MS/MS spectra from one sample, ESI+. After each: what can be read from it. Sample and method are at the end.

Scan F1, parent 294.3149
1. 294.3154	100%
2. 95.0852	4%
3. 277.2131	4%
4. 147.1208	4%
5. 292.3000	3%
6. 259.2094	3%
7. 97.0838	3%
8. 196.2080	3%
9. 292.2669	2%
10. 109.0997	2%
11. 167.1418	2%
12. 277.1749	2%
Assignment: Tentative composition C20H40N+. RT 572 s.

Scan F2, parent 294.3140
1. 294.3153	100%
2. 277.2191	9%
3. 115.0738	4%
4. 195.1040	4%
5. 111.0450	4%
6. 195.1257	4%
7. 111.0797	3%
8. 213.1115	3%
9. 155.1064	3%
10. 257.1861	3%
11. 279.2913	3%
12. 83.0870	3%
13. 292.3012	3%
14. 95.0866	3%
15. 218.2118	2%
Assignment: Tentative composition C20H40N+. A better scan would help confirm this. RT 574 s.

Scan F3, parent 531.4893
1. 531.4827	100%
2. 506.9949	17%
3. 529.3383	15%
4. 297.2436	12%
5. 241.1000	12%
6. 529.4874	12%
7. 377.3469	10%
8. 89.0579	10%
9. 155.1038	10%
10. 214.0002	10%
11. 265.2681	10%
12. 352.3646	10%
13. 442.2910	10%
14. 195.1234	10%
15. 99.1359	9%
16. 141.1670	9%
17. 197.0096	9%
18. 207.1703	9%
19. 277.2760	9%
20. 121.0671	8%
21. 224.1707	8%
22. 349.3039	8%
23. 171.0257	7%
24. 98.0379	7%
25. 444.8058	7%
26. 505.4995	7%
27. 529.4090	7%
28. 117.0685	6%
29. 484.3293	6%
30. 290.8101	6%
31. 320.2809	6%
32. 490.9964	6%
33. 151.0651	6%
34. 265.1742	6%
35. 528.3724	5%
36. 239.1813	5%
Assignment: Tentative composition C32H64N2NaO2+. This ion alone may not settle the call. RT 579 s.

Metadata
Instrument: maXis
Study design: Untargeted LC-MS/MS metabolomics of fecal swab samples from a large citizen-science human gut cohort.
Run type: blank
Study: AmericanGut3K dataset
Keywords: Fecal
Accession: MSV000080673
